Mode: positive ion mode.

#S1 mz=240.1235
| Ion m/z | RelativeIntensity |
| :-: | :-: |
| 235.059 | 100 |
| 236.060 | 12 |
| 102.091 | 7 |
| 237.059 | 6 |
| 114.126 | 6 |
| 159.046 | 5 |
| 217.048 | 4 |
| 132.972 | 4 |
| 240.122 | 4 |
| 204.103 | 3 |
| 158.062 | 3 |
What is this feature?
Low-mass fragments fit 114.126 C7H16N+, 102.091 C5H12NO+. tR 15.0 min. CE 17.

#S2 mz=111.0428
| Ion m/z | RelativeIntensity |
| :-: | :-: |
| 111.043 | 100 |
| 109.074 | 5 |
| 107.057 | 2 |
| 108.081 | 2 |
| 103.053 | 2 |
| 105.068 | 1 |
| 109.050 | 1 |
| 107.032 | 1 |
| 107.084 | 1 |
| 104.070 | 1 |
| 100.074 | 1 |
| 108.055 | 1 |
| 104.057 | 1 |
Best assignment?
No confident match or formula. tR 15.1 min. CE 6.

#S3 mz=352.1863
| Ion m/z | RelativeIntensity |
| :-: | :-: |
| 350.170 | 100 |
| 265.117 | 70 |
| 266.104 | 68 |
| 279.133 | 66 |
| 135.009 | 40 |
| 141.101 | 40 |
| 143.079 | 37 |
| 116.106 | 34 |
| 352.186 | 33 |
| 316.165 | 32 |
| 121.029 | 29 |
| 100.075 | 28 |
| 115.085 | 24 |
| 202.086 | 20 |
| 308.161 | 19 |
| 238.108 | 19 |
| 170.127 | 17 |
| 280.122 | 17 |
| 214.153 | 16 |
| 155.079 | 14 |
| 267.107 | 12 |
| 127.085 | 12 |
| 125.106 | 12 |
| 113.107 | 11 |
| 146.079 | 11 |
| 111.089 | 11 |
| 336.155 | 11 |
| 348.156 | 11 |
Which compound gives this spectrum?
Losses from the precursor: 2 H2O to 316.165. Low-mass fragments fit 170.127 C8H16N3O+, 146.079 C6H12NO3+, 143.079 C6H11N2O2+, 125.106 C7H13N2+, 115.085 C5H11N2O+, 113.107 C6H13N2+. tR 15.3 min. CE 26.

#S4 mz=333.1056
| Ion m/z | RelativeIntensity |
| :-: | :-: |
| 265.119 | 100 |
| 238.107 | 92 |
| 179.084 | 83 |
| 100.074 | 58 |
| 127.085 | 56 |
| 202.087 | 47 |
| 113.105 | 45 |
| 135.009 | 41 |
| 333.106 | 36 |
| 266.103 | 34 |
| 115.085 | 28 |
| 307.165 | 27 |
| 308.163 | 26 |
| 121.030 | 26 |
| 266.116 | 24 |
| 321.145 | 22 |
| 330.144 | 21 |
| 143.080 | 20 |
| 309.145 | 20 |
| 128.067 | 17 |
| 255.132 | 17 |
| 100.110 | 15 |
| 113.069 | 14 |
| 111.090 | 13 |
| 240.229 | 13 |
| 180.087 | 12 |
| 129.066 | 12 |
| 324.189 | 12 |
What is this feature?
Low-mass fragments fit 143.080 C6H11N2O2+, 115.085 C5H11N2O+, 113.105 C6H13N2+, 113.069 C5H9N2O+. tR 15.3 min. CE 24.

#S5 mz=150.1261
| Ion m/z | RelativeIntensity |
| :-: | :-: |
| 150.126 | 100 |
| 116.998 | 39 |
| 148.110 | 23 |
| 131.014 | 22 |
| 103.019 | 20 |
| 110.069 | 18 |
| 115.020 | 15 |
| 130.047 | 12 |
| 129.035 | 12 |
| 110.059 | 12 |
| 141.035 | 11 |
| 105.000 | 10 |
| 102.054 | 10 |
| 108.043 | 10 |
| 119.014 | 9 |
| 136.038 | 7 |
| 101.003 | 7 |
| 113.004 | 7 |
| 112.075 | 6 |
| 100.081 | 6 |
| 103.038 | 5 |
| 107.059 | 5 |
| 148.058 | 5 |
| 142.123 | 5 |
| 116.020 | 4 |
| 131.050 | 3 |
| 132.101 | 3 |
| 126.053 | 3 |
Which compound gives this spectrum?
Low-mass fragments fit 148.110 C10H14N+. tR 15.3 min. CE 10.

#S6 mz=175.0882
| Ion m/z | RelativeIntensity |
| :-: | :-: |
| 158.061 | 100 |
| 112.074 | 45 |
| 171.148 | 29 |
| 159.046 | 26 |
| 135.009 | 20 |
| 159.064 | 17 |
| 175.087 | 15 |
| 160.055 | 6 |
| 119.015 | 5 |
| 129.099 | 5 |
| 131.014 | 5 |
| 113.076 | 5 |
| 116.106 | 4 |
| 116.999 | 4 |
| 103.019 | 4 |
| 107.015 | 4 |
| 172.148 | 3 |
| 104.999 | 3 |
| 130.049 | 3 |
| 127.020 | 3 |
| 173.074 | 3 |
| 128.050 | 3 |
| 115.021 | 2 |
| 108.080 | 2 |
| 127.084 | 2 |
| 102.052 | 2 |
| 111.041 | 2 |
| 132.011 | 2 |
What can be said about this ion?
Losses from the precursor: NH3 to 158.061. Ranked ion formulas (unconfirmed): C7H15N2OS+, score 0.22. tR 15.4 min. CE 12.

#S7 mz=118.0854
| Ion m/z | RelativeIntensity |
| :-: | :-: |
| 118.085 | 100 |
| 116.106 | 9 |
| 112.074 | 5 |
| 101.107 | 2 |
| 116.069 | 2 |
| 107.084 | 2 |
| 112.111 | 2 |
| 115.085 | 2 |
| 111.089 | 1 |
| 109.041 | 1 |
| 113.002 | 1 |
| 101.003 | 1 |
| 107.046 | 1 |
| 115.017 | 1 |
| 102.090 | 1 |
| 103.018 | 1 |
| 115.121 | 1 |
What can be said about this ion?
The ion is C5H12NO2+. A better scan would help confirm this. tR 15.4 min. CE 7.

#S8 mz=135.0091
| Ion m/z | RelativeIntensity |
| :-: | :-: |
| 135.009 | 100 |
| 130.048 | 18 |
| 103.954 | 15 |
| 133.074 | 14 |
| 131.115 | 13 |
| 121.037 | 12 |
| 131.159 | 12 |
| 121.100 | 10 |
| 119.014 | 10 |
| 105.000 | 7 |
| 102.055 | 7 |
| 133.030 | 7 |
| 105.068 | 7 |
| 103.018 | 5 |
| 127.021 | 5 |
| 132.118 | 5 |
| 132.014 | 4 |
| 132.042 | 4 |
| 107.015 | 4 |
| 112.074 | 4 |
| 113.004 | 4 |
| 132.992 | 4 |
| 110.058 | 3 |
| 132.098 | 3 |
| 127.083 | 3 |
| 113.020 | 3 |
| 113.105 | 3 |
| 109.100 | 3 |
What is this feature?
Losses from the precursor: CO to 107.015. tR 15.4 min. CE 8.

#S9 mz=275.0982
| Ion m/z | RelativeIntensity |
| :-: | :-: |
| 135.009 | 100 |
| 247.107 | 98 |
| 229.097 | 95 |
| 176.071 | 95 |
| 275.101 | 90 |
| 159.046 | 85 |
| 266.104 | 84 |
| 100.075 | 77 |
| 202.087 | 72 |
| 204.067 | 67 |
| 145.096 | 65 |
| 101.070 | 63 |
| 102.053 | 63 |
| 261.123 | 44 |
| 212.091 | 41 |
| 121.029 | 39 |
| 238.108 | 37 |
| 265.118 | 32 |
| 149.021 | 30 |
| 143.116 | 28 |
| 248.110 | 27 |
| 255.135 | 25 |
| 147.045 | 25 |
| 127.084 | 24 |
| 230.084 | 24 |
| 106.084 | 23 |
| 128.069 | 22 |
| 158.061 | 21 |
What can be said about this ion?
Low-mass fragments fit 145.096 C6H13N2O2+, 101.070 C4H9N2O+. tR 15.5 min. CE 20.

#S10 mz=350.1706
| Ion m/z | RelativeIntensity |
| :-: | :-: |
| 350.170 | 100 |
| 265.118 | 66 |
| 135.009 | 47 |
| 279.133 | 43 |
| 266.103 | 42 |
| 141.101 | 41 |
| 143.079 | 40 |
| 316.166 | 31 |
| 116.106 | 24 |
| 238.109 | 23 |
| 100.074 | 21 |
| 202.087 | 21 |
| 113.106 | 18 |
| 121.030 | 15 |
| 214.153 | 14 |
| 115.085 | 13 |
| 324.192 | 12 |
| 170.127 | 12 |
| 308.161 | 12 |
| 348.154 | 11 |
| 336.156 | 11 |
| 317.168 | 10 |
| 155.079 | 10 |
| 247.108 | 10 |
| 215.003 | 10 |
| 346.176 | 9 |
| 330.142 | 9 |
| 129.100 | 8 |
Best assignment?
Losses from the precursor: C2H2O to 308.161. Low-mass fragments fit 170.127 C8H16N3O+, 116.106 C6H14NO+, 115.085 C5H11N2O+, 113.106 C6H13N2+. tR 15.7 min. CE 26.

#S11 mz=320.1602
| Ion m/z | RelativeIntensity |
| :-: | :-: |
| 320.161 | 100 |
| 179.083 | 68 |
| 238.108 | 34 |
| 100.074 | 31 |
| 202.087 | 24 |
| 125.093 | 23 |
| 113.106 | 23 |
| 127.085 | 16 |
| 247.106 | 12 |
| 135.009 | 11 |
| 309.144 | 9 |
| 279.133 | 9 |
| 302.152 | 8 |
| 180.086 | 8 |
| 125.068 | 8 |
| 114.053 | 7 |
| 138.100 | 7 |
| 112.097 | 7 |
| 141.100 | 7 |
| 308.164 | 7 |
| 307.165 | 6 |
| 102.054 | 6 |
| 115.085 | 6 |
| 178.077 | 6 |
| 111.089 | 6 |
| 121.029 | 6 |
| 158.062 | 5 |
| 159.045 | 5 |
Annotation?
Low-mass fragments fit 115.085 C5H11N2O+, 113.106 C6H13N2+, 102.054 C4H8NO2+. tR 15.7 min. CE 23.

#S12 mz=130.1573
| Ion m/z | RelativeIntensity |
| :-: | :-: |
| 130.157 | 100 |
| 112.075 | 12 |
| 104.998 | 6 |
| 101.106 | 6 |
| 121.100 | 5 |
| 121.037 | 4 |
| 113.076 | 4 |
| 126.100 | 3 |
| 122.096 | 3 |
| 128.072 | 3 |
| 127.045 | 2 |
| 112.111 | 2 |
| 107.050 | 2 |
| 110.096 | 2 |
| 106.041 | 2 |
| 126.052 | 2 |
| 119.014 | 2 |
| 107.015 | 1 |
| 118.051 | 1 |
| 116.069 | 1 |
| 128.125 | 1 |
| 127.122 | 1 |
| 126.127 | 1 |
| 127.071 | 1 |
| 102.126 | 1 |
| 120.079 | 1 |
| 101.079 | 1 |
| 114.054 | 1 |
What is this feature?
Not annotated. tR 15.8 min. CE 8.

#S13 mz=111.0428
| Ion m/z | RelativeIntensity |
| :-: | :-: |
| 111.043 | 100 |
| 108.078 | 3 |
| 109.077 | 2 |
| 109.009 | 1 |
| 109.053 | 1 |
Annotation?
Tentative composition C6H7O2+. Possibly formed in the source. tR 15.8 min. CE 6.

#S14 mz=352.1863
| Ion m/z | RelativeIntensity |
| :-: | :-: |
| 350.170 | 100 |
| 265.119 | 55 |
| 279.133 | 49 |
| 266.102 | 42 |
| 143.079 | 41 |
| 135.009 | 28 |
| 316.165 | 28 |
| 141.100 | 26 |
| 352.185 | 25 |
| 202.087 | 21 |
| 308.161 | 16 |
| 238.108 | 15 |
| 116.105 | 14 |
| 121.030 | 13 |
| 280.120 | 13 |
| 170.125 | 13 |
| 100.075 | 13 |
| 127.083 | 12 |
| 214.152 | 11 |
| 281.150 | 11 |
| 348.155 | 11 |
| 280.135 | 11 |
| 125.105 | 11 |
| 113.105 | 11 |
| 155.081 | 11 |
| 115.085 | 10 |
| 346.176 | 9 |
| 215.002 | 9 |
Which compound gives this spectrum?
Losses from the precursor: 2 H2O to 316.165. Low-mass fragments fit 115.085 C5H11N2O+. tR 15.8 min. CE 26.

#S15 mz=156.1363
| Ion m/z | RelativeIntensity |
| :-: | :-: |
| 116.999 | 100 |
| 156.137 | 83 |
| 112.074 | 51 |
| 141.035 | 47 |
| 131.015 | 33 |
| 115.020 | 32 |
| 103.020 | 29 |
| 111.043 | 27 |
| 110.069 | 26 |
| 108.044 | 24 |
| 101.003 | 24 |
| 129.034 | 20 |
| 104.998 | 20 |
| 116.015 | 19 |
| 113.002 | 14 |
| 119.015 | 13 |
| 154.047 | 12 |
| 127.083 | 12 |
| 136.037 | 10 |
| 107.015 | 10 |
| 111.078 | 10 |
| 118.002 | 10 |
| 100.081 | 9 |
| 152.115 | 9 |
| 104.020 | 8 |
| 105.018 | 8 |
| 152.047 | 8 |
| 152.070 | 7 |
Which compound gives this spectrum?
Losses from the precursor: C2H7N to 111.078. tR 15.8 min. CE 10.

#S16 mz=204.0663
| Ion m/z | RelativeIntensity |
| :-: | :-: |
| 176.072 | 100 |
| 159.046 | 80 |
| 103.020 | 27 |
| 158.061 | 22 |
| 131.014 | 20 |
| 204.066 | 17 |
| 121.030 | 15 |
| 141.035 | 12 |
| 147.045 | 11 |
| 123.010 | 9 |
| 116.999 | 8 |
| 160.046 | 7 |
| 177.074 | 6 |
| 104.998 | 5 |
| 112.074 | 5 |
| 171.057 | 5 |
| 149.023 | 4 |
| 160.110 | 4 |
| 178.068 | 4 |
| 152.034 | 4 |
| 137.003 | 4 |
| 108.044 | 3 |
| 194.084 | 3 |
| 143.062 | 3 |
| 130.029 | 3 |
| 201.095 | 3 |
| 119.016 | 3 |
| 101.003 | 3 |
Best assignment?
Losses from the precursor: CO to 176.072, CH3NO to 159.046, CH2O2 to 158.061. Ranked ion formulas (unconfirmed): C8H14NO3S+, score 0.78. If C8H14NO3S+: assigned ions: 176.072 C7H14NO2S+, 159.046 C7H11O2S+, 141.035 C7H9OS+, 123.010 C3H7O3S+, 116.999 C4H5O2S+, 112.074 C6H10NO+, 103.020 C4H7OS+. tR 16.0 min. CE 14.

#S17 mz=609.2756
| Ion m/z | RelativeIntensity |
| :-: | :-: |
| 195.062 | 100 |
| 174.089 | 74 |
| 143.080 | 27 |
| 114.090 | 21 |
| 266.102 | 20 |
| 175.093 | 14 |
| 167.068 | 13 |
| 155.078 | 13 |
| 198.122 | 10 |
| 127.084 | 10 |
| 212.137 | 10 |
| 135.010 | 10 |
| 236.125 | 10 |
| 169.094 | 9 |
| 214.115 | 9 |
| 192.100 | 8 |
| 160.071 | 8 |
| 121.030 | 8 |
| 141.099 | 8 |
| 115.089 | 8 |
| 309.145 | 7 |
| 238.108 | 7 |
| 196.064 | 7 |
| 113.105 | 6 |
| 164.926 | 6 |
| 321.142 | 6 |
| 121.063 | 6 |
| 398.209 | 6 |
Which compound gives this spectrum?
Tentatively Reserpine, COC(=O)C1C2CC3c4[nH]c5cc(OC)ccc5c4CCN3CC2CC(OC(=O)c2cc(OC)c(OC)c(OC)c2)C1OC (C33H40N2O9, [M+H]+). Confidence 0.61. tR 16.0 min. CE 46.
Candidates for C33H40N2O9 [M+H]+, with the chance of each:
  Reserpine, COC(=O)C1C2CC3c4[nH]c5cc(OC)ccc5c4CCN3CC2CC(OC(=O)c2cc(OC)c(OC)c(OC)c2)C1OC 61%
  Methoserpidine, COC(=O)C1C2CC3c4[nH]c5ccc(OC)cc5c4CCN3CC2CC(OC(=O)c2cc(OC)c(OC)c(OC)c2)C1OC 12%
  not listed 27%
Peak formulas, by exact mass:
  113.105 C6H13N2+
  114.090 C6H12NO+
  121.063 C8H9O+
  143.080 C6H11N2O2+
  167.068 C9H11O3+
  174.089 C11H12NO+
  192.100 C11H14NO2+
  195.062 C10H11O4+
  236.125 C13H18NO3+
  266.102 C16H14N2O2+•
  309.145 C20H21O3+
  321.142 C16H21N2O5+
  398.209 C27H28NO2+

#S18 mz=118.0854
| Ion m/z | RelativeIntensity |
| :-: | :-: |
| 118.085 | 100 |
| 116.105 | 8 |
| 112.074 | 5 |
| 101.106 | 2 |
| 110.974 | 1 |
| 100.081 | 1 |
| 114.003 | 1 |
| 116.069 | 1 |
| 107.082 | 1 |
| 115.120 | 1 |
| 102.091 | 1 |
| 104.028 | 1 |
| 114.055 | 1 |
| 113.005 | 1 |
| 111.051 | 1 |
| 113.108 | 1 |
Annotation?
The ion is C5H12NO2+. tR 16.0 min. CE 7.

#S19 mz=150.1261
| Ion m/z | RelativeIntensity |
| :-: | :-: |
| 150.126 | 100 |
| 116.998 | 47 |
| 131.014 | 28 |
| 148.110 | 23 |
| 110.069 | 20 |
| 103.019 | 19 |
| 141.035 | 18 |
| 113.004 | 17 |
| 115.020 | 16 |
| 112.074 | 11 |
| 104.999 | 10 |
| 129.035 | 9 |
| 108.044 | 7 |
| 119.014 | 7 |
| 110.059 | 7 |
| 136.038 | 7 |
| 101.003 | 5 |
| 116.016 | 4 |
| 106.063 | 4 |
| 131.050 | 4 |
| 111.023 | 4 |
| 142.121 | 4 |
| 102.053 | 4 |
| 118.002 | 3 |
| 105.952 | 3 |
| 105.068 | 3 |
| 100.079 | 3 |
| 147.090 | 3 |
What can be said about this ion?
No annotation. tR 16.1 min. CE 10.

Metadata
Organism or sample type: Homo sapiens
Mass spectrometer: Agilent 6550 QTOF
Method: HILIC positive mode
Material: follicular fluid
Run details: fertility status: Control; sample source: Follicular fluid
Dataset: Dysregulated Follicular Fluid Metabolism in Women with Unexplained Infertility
